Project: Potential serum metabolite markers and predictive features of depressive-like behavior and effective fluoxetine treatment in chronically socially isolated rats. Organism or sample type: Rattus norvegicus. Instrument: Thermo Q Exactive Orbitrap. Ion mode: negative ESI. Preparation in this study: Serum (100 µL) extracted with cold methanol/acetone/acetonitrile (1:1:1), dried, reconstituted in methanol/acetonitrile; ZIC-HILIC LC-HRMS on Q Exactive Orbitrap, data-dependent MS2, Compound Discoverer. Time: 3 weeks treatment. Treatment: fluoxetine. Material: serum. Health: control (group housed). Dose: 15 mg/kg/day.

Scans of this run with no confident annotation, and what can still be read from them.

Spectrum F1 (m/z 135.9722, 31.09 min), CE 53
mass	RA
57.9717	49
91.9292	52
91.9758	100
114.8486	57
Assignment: Reads as inorganic or metal-containing ion.

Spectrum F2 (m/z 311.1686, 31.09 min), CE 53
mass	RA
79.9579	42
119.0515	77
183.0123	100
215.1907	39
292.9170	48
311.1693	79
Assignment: Likely C11-LAS, CCCCCCC(CCCC)c1ccc(S(=O)(=O)O)cc1 or a close isomer (C17H28O3S, [M-H]-).
Possible structures for C17H28O3S [M-H]- (probability): C11-LAS, CCCCCCC(CCCC)c1ccc(S(=O)(=O)O)cc1: 0.37; 4-undecan-3-ylbenzenesulfonic acid, CCCCCCCCC(CC)c1ccc(S(=O)(=O)O)cc1: 0.09; 4-undecan-6-ylbenzenesulfonic acid, CCCCCC(CCCCC)c1ccc(S(=O)(=O)O)cc1: 0.05; 4-undecylbenzenesulfonic acid, CCCCCCCCCCCc1ccc(S(=O)(=O)O)cc1: 0.03; none of these: 0.46

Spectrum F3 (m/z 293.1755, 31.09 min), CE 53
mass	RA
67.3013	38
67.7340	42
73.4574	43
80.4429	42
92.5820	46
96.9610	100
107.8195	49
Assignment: Ion formula C17H25O4-; adduct and structure open. A better scan would help confirm this. Much of the strong signal is not assigned to this ion.

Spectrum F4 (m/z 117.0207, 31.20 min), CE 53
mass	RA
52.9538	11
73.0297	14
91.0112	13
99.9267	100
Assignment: Reads as inorganic or metal-containing ion. The spectrum may be mixed.

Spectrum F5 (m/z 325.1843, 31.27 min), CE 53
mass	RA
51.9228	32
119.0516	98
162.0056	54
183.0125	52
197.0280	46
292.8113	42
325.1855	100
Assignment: C18H29O3S-; most likely C18H30O3S as [M-H]-. No structure assigned. Likely class: Benzene and substituted derivatives.
Possible structures for C18H30O3S [M-H]- (probability): 4-dodecan-5-ylbenzenesulfonic acid, CCCCCCCC(CCCC)c1ccc(S(=O)(=O)O)cc1: 0.22; 4-dodecan-3-ylbenzenesulfonic acid, CCCCCCCCCC(CC)c1ccc(S(=O)(=O)O)cc1: 0.14; 4-dodecan-4-ylbenzenesulfonic acid, CCCCCCCCC(CCC)c1ccc(S(=O)(=O)O)cc1: 0.07; 4-dodecan-6-ylbenzenesulfonic acid, CCCCCCC(CCCCC)c1ccc(S(=O)(=O)O)cc1: 0.04; 4-dodecan-2-ylbenzenesulfonic acid, CCCCCCCCCCC(C)c1ccc(S(=O)(=O)O)cc1: 0.03; none of these: 0.50

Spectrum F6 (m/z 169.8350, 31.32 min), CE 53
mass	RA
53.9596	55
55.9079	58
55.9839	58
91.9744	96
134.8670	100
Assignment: Reads as inorganic or metal-containing ion.

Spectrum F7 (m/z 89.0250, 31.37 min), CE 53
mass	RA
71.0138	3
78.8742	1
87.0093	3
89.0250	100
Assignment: Neutral losses: H2O to 71.0138. C3H5O3-; most likely C3H6O3 as [M-H]-. No structure assigned.

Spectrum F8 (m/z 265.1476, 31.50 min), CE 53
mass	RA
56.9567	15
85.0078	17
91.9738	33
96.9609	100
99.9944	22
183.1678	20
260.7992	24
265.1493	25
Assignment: C12H25O4S-; most likely C12H26O4S as [M-H]-. No structure assigned.

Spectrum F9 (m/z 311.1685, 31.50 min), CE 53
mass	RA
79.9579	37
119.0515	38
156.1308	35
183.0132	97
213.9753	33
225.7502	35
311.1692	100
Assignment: C17H27O3S-; most likely C17H28O3S as [M-H]-. No structure assigned. A better scan would help confirm this.
Possible structures for C17H28O3S [M-H]- (probability): 4-undecan-3-ylbenzenesulfonic acid, CCCCCCCCC(CC)c1ccc(S(=O)(=O)O)cc1: 0.22; C11-LAS, CCCCCCC(CCCC)c1ccc(S(=O)(=O)O)cc1: 0.09; 4-undecan-6-ylbenzenesulfonic acid, CCCCCC(CCCCC)c1ccc(S(=O)(=O)O)cc1: 0.03; none of these: 0.66

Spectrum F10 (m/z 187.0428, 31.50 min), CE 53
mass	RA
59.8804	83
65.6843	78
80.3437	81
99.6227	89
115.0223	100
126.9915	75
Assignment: Best ion formula, uncertain: C8H11O3S-. A better scan would help confirm this. Much of the strong signal is not assigned to this ion. The spectrum may be mixed.

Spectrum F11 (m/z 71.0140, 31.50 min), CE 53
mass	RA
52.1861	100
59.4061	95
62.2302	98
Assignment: Best ion formula, uncertain: C3H3O2-. Another ion of the same compound would help confirm this. Much of the strong signal is not assigned to this ion.

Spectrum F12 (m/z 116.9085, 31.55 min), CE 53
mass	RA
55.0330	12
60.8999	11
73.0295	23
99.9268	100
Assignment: Reads as inorganic or metal-containing ion. A better scan would help confirm this.

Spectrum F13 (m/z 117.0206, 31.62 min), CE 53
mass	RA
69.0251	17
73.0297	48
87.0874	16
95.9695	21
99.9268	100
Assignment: Reads as inorganic or metal-containing ion. The spectrum may be mixed.

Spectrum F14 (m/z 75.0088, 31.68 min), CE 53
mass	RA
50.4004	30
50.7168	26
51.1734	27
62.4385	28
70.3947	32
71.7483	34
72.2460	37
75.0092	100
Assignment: Best ion formula, uncertain: C2H3O3-. May be an in-source fragment. Much of the strong signal is not assigned to this ion.

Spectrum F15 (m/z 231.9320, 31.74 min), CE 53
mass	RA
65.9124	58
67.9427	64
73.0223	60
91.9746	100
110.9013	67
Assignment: Reads as inorganic or metal-containing ion.

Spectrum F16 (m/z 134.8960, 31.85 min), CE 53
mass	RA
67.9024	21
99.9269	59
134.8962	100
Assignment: Reads as inorganic or metal-containing ion. A better scan would help confirm this.

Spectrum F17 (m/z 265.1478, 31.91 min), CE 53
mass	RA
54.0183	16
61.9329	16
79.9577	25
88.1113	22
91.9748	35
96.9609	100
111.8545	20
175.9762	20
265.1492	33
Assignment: Best ion formula, uncertain: C12H25O4S-.

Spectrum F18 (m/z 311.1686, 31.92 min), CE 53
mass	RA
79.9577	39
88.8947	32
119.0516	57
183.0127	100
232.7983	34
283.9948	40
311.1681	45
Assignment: C17H27O3S-; most likely C17H28O3S as [M-H]-. No structure assigned. A better scan would help confirm this.
Possible structures for C17H28O3S [M-H]- (probability): C11-LAS, CCCCCCC(CCCC)c1ccc(S(=O)(=O)O)cc1: 0.28; 4-undecan-3-ylbenzenesulfonic acid, CCCCCCCCC(CC)c1ccc(S(=O)(=O)O)cc1: 0.15; none of these: 0.57

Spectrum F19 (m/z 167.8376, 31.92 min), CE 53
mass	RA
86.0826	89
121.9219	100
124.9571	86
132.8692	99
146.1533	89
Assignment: Reads as inorganic or metal-containing ion.

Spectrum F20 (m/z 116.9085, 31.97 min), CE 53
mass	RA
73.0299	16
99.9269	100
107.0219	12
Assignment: Reads as inorganic or metal-containing ion. A better scan would help confirm this. The spectrum may be mixed.

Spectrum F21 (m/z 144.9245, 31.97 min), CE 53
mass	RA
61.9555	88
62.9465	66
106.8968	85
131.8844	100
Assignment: Reads as inorganic or metal-containing ion.

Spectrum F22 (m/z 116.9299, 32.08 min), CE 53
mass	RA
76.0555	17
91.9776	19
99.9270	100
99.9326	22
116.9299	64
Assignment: Reads as inorganic or metal-containing ion. The spectrum may be mixed.

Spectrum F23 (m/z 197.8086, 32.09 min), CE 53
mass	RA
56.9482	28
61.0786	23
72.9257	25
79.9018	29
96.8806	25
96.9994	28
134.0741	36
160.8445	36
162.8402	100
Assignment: Reads as inorganic or metal-containing ion.

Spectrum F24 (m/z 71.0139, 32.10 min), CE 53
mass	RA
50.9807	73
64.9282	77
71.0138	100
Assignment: Best ion formula, uncertain: C3H3O2-. Another ion of the same compound would help confirm this. Much of the strong signal is not assigned to this ion.

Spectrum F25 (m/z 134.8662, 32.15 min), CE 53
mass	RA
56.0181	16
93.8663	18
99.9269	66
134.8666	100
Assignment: Reads as inorganic or metal-containing ion. The spectrum may be mixed.
